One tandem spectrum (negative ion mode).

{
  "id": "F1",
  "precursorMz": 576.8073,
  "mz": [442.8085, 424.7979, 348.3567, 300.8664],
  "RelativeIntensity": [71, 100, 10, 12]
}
Reads as inorganic or metal-containing ion.

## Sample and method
Organism: Homo sapiens
Instrument: Thermo Q Exactive Orbitrap
Extract: butanol-methanol (1:1)
Method: negative polarity, reversed-phase C18
Material: LNCaP AI cells
Strain: LNCaP AI
Sample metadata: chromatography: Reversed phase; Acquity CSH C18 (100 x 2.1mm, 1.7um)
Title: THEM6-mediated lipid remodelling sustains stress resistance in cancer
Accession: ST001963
